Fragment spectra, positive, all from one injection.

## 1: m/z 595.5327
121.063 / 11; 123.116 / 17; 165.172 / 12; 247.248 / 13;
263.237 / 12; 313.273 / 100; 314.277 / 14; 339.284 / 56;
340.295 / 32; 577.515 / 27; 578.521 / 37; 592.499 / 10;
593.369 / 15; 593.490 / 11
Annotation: Best ion formula, uncertain: C37H71O5+. Retention time: 10.0 min.

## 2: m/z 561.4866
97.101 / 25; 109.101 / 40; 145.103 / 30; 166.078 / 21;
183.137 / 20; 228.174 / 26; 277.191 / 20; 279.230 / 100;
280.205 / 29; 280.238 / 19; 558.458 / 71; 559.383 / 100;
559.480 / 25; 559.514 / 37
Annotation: The ion is C36H65O4+. A better scan would help confirm this. Retention time: 9.7 min.

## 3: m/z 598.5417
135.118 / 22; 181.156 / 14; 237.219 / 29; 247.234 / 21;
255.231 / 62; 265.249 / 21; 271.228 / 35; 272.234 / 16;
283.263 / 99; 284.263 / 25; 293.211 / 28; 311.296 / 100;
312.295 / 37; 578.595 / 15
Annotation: Best ion formula, uncertain: C36H72NO5+. Retention time: 9.8 min.

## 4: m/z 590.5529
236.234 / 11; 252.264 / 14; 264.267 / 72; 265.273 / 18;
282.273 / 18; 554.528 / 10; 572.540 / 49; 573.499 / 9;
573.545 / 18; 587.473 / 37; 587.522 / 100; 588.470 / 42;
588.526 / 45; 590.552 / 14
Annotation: Mass differences fit H2O to 572.540, 2 H2O to 554.528. The ion is C38H72NO3+. Retention time: 9.9 min.

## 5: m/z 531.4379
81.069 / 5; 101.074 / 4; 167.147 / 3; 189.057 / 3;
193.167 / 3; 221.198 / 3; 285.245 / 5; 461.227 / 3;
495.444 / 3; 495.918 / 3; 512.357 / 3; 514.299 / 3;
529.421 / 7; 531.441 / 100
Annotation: Best ion formula, uncertain: C32H60NaO4+. This ion alone may not settle the call. Retention time: 9.7 min.

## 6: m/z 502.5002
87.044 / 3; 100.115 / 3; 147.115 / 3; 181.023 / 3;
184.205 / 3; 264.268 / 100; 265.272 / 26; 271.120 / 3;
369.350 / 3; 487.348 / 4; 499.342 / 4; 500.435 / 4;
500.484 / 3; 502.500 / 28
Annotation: A weak lead: Cer 34:1;O2, C34H67NO3, [M+H-2H2O]+. Retention time: 9.8 min.

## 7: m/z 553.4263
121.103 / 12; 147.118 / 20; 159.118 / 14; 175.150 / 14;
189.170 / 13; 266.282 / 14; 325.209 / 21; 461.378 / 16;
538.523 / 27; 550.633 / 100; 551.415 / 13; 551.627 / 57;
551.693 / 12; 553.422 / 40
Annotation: Best ion formula, uncertain: C34H58NaO4+. A better scan would help confirm this. Much of the strong signal is not assigned to this ion. Retention time: 9.7 min.

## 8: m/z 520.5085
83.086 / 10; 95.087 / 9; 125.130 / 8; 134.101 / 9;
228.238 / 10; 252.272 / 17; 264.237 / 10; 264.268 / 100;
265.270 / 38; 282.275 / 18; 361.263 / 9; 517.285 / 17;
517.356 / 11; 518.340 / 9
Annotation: The ion is C34H66NO2+. Retention time: 9.7 min.

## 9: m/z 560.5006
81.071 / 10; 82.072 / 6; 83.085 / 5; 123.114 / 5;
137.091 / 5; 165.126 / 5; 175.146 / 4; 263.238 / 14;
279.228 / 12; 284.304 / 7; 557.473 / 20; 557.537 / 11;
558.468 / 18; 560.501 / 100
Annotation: Best ion formula, uncertain: C36H66NO3+. A better scan would help confirm this. Retention time: 9.7 min.

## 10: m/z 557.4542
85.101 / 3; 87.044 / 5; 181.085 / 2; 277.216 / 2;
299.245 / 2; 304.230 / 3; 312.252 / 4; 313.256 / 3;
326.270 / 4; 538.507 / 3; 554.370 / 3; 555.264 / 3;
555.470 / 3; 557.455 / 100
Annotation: Best ion formula, uncertain: C34H62NaO4+. This ion alone may not settle the call. Retention time: 9.6 min.

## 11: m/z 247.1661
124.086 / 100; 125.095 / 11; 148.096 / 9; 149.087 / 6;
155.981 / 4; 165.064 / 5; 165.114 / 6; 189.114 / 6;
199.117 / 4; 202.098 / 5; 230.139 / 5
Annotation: Best ion formula, uncertain: C12H19N6+. Retention time: 9.9 min.

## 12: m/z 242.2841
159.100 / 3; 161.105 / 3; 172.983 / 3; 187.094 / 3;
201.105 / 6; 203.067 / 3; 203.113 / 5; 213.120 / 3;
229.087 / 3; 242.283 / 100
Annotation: Best ion formula, uncertain: C16H36N+. Retention time: 9.9 min.

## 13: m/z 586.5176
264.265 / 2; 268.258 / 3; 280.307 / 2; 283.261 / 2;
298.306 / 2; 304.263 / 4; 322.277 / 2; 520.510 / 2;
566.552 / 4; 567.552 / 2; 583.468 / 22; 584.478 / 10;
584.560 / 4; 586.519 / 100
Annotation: The ion is C36H69NNaO3+. This ion alone may not settle the call. Retention time: 9.8 min.

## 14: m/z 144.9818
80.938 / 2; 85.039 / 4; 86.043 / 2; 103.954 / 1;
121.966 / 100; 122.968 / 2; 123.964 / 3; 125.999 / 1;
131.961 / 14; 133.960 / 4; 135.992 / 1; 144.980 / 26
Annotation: Likely inorganic or metal-containing ion. Retention time: 9.9 min.

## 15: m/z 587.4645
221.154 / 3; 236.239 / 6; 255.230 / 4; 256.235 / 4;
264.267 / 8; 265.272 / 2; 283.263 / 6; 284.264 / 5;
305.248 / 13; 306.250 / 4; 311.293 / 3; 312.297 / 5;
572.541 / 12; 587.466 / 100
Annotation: Best ion formula, uncertain: C37H63O5+. A better scan would help confirm this. Retention time: 9.8 min.

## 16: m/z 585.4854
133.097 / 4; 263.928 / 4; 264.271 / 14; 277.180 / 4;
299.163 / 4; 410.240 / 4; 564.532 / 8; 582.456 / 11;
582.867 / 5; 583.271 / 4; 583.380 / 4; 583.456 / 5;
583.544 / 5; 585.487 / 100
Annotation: Best ion formula, uncertain: C36H66NaO4+. A better scan would help confirm this. Retention time: 10.0 min.

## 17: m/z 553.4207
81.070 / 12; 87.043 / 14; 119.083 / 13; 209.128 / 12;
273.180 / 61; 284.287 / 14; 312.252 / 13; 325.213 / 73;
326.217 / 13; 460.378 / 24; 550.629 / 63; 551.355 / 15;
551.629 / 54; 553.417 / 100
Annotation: Best ion formula, uncertain: C34H58NaO4+. A better scan would help confirm this. Retention time: 9.6 min.

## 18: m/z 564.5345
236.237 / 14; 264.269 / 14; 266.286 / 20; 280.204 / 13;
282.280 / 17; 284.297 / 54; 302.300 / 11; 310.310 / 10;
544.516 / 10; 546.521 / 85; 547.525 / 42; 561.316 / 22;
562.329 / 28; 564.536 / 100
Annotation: Mass differences fit H2O to 546.521. Likely formula C36H69NO3 ([M+H]+, ion C36H70NO3+). Retention time: 9.6 min.

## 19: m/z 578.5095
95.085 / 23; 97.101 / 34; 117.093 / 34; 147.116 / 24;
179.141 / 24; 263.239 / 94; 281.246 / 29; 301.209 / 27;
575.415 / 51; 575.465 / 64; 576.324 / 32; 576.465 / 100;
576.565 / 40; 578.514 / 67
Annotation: By mass alone: 97.101 C7H13+. Retention time: 9.7 min.

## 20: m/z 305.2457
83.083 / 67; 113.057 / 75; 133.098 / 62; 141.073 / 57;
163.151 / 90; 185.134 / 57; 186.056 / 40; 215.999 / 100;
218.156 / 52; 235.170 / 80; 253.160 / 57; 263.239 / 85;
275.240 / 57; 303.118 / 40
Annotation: Best ion formula, uncertain: C20H33O2+. A better scan would help confirm this. Retention time: 9.9 min.

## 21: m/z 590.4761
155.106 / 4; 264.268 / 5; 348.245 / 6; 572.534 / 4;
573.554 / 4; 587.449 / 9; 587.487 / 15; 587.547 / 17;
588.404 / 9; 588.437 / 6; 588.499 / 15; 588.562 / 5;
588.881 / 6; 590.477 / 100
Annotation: Best ion formula, uncertain: C36H64NO5+. A better scan would help confirm this. Retention time: 9.7 min.

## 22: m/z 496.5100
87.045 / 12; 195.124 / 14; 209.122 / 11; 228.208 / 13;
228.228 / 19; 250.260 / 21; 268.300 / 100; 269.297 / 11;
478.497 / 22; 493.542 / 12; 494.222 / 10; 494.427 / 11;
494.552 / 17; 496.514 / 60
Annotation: Mass differences fit H2O to 478.497. Best ion formula, uncertain: C32H66NO2+. Retention time: 9.9 min.

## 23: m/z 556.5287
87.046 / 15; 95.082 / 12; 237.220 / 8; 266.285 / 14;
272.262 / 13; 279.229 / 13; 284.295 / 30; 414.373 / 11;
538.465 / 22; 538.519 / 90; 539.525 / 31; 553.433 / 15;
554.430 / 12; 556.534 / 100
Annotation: Mass differences fit H2O to 538.519. A weak lead: Cer 34:0;O3, C34H69NO4, [M+H]+. Retention time: 9.7 min.

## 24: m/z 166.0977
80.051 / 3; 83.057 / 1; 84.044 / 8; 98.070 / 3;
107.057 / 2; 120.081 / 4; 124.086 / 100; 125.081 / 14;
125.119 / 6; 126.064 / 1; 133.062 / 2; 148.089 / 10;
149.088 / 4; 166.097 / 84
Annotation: Mass differences fit C2H2O to 124.086. Likely formula C8H11N3O ([M+H]+, ion C8H12N3O+). Retention time: 9.6 min.
Candidates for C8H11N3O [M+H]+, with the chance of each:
N-(2,5-dimethylpyrimidin-4-yl)acetamide, CC(=O)Nc1nc(C)ncc1C (in silico) (0.09)
CC(=O)Nc1cnc(C)nc1C (in silico) (0.04)
CC(=O)Nc1nc(C)cnc1C (in silico) (0.04)
not listed (0.83)

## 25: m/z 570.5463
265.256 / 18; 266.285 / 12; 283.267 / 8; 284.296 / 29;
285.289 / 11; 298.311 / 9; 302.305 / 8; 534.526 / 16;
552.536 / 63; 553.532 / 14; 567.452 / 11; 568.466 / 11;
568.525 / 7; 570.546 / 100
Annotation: Mass differences fit H2O to 552.536, 2 H2O to 534.526. A weak lead: Cer 35:0;O3, C35H71NO4, [M+H]+. Retention time: 9.6 min.

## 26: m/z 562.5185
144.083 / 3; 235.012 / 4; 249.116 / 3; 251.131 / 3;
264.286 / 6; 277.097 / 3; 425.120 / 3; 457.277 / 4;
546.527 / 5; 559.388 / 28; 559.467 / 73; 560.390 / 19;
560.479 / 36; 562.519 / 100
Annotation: Best ion formula, uncertain: C36H68NO3+. A better scan would help confirm this. Retention time: 10.0 min.

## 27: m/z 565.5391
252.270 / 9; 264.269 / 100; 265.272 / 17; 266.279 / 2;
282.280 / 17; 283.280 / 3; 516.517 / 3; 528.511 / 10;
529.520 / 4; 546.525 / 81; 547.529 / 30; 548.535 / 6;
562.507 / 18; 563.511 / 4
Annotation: A weak lead: Cer 36:2;O2, C36H69NO3, [M+H]+. The selected precursor is its M+1 isotope peak. Retention time: 9.8 min.

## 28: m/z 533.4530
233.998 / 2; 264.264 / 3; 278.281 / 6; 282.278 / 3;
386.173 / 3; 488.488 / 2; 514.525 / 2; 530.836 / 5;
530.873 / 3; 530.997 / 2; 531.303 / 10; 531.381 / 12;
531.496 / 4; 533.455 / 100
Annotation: The ion is C32H62NaO4+. This ion alone may not settle the call. Retention time: 10.0 min.

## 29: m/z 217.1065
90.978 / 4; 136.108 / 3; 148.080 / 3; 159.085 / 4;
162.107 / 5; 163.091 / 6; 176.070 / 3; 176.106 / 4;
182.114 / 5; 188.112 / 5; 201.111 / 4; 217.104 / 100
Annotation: Likely inorganic or metal-containing ion. A better scan would help confirm this. Retention time: 9.9 min.

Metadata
Species: Homo sapiens
Acquired on: impact
Study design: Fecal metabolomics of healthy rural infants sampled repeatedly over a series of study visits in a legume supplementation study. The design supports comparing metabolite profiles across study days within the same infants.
Extract: ethanol-water (9:1)
Clinical group: healthy
Material: feces
Method: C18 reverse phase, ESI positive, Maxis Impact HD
Time: day 2
Dataset: Malawi Legume Study
